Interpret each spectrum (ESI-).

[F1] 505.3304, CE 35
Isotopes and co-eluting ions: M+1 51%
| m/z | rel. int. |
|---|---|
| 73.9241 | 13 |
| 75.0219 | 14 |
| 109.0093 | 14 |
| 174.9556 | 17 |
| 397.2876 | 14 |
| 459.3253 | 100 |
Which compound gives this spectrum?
Composition C33H45O4-; not identified further. A better scan would help confirm this. Estimated probability 0.94. Retention time: 4.8 min.
Peak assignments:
397.2876: C30H37- (C3H8O4 lost)
459.3253: C32H43O2- (CH2O2 lost)

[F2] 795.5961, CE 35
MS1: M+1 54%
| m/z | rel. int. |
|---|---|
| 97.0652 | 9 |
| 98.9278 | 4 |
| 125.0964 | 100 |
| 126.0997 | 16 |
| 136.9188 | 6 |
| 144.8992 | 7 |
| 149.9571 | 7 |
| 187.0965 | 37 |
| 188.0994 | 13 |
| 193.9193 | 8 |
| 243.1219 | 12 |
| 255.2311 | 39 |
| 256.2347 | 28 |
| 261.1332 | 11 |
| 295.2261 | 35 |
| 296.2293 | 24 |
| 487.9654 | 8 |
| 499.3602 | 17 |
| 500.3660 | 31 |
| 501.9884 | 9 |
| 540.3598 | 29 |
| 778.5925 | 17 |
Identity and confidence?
C46H83O10-; most likely C46H84O10 as [M-H]-. No structure assigned. Estimated probability 0.87. Retention time: 4.7 min.
Peak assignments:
97.0652: C6H9O-
125.0964: C8H13O-
187.0965: C9H15O4-
243.1219: C12H19O5-
255.2311: C16H31O2-
261.1332: C12H21O6-
295.2261: C18H31O3-
499.3602: C28H51O7-

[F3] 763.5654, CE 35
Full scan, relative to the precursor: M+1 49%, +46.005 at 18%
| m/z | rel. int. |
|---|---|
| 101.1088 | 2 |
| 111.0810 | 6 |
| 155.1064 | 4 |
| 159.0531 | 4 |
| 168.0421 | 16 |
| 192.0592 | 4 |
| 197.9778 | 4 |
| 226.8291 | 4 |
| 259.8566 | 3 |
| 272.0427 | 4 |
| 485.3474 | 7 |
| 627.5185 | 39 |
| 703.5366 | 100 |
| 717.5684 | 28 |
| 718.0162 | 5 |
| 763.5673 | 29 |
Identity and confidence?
Tentatively the lipid SM 34:1;O3 (C39H79N2O7P, [M+HCOO]-). A better scan would help confirm this. Estimated probability 0.70. Retention time: 4.7 min.
Peak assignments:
111.0810: C7H11O-
168.0421: C4H11NO4P-
703.5366: C38H76N2O7P- (C2H4O2 lost)

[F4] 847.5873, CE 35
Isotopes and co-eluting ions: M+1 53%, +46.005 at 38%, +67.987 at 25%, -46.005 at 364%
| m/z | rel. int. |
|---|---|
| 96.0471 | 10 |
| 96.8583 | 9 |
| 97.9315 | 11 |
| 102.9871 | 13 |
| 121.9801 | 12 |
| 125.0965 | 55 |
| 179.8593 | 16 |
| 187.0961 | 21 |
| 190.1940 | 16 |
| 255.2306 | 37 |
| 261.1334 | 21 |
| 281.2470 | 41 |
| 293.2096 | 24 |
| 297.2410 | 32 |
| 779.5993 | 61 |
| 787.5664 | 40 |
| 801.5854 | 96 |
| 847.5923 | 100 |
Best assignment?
Ion formula probably C47H84NaO11-. This ion alone may not settle the call. Estimated probability 0.71. Retention time: 4.8 min.
Peak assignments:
125.0965: C8H13O-
255.2306: C16H31O2-
787.5664: C45H80NaO9- (C2H4O2 lost)
801.5854: C46H82NaO9- (CH2O2 lost)
847.5923: C47H84NaO11- precursor

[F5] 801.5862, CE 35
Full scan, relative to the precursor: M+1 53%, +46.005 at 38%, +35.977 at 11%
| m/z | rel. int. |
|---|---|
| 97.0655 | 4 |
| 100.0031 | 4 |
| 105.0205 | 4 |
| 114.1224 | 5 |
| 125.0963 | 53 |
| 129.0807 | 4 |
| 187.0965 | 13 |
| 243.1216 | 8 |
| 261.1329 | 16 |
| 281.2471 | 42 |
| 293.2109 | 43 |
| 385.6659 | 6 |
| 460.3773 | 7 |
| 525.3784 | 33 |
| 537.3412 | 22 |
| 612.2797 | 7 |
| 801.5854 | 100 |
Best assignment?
Ion formula probably C48H81O9-. Retention time: 4.8 min.
Peak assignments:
97.0655: C6H9O-
125.0963: C8H13O-
187.0965: C9H15O4-
243.1216: C12H19O5-
261.1329: C12H21O6-
281.2471: C18H33O2-
293.2109: C18H29O3-
525.3784: C30H53O7-
537.3412: C30H49O8-
801.5854: C48H81O9- precursor

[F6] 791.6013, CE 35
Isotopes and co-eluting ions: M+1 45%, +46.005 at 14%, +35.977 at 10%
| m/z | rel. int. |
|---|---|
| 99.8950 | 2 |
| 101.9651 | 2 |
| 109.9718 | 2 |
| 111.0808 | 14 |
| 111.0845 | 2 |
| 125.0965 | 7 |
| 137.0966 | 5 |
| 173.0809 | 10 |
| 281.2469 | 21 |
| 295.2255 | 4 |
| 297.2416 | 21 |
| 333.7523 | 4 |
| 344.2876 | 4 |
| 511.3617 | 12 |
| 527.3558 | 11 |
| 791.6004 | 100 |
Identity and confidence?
Ion formula probably C47H83O9-. Estimated probability 0.77. Retention time: 4.7 min.
Peak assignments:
111.0808: C7H11O-
125.0965: C8H13O-
137.0966: C9H13O-
173.0809: C8H13O4-
281.2469: C18H33O2-
295.2255: C18H31O3-
297.2416: C18H33O3-
511.3617: C29H51O7-
527.3558: C29H51O8-
791.6004: C47H83O9- precursor

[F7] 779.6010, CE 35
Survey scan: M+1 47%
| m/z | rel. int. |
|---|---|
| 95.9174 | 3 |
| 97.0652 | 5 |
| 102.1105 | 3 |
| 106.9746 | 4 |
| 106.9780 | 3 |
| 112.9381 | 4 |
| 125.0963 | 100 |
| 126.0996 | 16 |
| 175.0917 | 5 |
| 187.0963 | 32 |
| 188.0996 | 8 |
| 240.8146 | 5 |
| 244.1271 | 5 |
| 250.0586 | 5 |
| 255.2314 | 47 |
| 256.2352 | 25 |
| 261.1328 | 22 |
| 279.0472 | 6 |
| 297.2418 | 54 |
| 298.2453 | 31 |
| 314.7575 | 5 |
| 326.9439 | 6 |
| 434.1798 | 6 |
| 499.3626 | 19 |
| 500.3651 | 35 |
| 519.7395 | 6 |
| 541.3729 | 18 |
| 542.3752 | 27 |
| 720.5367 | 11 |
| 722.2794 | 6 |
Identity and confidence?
C46H83O9-; most likely C46H84O9 as [M-H]-. No structure assigned. Estimated probability 0.86. Retention time: 4.7 min.
Peak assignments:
97.0652: C6H9O-
125.0963: C8H13O-
187.0963: C9H15O4-
255.2314: C16H31O2-
261.1328: C12H21O6-
279.0472: C13H11O7-
297.2418: C18H33O3-
499.3626: C28H51O7-
541.3729: C30H53O8-

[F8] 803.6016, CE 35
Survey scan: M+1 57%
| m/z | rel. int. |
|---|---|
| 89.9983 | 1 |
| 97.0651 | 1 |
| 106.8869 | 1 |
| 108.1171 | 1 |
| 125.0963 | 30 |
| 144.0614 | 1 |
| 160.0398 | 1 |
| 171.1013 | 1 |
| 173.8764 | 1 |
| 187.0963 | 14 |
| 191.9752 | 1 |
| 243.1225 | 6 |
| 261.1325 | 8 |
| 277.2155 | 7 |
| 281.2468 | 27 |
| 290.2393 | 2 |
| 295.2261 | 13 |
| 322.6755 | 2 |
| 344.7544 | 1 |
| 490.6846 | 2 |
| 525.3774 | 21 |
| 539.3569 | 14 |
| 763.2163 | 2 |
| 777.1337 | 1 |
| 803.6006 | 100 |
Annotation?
Ion formula probably C48H83O9-. Retention time: 4.7 min.
Peak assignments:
97.0651: C6H9O-
125.0963: C8H13O-
171.1013: C9H15O3-
187.0963: C9H15O4-
243.1225: C12H19O5-
261.1325: C12H21O6-
277.2155: C18H29O2-
281.2468: C18H33O2-
295.2261: C18H31O3-
525.3774: C30H53O7-
539.3569: C30H51O8-
803.6006: C48H83O9- precursor

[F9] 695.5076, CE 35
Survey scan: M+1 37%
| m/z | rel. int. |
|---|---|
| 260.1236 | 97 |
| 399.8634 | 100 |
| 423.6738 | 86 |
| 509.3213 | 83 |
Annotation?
Ion formula probably C38H70F3O7-. This ion alone may not settle the call. Some main peaks are unassigned, so the spectrum may be mixed. Retention time: 4.7 min.

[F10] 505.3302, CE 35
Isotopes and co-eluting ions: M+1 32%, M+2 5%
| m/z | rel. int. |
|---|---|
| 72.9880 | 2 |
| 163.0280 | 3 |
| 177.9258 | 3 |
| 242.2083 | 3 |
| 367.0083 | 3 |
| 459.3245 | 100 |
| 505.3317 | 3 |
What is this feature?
Composition C33H45O4-; not identified further. A better scan would help confirm this. Estimated probability 0.94. Retention time: 4.7 min.
Peak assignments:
459.3245: C32H43O2- (CH2O2 lost)
505.3317: C33H45O4- precursor

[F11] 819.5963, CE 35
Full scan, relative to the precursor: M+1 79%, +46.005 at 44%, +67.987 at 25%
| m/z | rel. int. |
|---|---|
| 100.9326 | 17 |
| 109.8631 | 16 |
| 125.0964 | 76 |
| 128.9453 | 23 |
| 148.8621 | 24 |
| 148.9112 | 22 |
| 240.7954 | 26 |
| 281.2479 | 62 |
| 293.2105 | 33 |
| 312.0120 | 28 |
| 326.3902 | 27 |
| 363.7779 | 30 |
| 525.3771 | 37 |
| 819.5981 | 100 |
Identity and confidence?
Composition C48H83O10-; not identified further. A better scan would help confirm this. Retention time: 4.7 min.

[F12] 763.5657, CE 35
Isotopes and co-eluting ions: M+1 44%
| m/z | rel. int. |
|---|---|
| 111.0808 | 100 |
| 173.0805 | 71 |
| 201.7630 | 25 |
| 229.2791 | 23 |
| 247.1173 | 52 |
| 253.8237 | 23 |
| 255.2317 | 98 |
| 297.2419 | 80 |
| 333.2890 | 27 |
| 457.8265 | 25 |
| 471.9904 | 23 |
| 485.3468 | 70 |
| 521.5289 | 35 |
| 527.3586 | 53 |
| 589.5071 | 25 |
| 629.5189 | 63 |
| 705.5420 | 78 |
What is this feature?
Probably SM 34:1;O3, C39H79N2O7P, as [M+HCOO]-. A better scan would help confirm this. Estimated probability 0.87. Retention time: 4.8 min.
Peak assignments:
111.0808: C7H11O-
173.0805: C8H13O4-
247.1173: C11H19O6-
255.2317: C16H31O2-
297.2419: C18H33O3-
521.5289: C35H69O2-
705.5420: C39H78O8P- (CH2N2O lost)

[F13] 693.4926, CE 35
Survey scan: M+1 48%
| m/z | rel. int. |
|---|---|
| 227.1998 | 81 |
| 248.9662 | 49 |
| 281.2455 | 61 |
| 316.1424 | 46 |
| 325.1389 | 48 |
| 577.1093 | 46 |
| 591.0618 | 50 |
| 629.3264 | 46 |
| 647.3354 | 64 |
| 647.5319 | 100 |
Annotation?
Ion formula probably C38H68F3O7-. This ion alone may not settle the call. Retention time: 4.7 min.

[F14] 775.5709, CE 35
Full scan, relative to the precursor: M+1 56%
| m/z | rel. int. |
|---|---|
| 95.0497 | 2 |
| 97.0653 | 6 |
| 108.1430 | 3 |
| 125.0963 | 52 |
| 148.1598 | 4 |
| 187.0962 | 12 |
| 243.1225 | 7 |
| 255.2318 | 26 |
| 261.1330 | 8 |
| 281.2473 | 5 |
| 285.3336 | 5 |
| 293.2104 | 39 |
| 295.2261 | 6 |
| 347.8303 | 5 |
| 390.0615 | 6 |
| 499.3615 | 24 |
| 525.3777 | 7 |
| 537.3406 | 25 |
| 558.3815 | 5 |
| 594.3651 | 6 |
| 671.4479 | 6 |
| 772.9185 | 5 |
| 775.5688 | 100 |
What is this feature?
C46H79O9-; most likely C46H80O9 as [M-H]-. No structure assigned. Estimated probability 0.86. Retention time: 4.8 min.
Peak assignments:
95.0497: C6H7O-
97.0653: C6H9O-
125.0963: C8H13O-
187.0962: C9H15O4-
243.1225: C12H19O5-
255.2318: C16H31O2-
261.1330: C12H21O6-
281.2473: C18H33O2-
293.2104: C18H29O3-
295.2261: C18H31O3-
499.3615: C28H51O7-
525.3777: C30H53O7-
537.3406: C30H49O8-
775.5688: C46H79O9- precursor

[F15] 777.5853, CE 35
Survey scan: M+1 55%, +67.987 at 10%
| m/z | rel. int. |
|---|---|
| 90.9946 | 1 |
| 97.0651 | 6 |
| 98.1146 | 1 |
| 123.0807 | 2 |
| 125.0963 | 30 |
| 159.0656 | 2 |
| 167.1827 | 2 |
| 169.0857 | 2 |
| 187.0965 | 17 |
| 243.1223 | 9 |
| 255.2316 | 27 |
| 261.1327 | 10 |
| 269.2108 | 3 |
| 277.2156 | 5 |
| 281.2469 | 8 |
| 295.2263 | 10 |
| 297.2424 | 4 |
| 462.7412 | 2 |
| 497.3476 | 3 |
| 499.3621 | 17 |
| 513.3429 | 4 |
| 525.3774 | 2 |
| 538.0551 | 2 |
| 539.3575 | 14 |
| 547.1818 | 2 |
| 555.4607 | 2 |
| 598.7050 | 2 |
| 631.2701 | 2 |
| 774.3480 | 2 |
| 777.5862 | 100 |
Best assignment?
Ion formula probably C46H81O9-. Retention time: 4.7 min.
Peak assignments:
97.0651: C6H9O-
123.0807: C8H11O-
125.0963: C8H13O-
159.0656: C7H11O4-
169.0857: C9H13O3-
187.0965: C9H15O4-
243.1223: C12H19O5-
255.2316: C16H31O2-
261.1327: C12H21O6-
269.2108: C16H29O3-
277.2156: C18H29O2-
281.2469: C18H33O2-
295.2263: C18H31O3-
297.2424: C18H33O3-
497.3476: C28H49O7-
499.3621: C28H51O7-
513.3429: C28H49O8-
525.3774: C30H53O7-
539.3575: C30H51O8-
555.4607: C33H63O6-
777.5862: C46H81O9- precursor

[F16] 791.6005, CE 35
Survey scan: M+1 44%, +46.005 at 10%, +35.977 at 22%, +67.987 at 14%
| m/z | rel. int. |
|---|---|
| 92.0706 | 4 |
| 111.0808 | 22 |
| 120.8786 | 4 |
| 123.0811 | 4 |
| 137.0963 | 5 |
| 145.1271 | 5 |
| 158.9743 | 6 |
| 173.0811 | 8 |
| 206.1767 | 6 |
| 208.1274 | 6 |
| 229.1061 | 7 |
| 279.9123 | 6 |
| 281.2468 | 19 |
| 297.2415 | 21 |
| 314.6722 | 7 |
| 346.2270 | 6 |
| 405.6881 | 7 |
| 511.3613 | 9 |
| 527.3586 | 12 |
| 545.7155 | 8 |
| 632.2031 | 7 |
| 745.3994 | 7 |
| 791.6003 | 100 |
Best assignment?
Ion formula probably C47H83O9-. A better scan would help confirm this. Estimated probability 0.76. Retention time: 4.8 min.
Peak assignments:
111.0808: C7H11O-
123.0811: C8H11O-
137.0963: C9H13O-
173.0811: C8H13O4-
229.1061: C11H17O5-
281.2468: C18H33O2-
297.2415: C18H33O3-
511.3613: C29H51O7-
527.3586: C29H51O8-
791.6003: C47H83O9- precursor

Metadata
Sample origin: Homo sapiens
Instrument: Obitrap ID-X Tribrid
Method: HILIC, negative ESI, metabolomics
Material: tibial bone
Time: 2-10 days (fresh, pre-placement)
Decomposition stage: Fresh
Clinical group: deceased body donor
Project: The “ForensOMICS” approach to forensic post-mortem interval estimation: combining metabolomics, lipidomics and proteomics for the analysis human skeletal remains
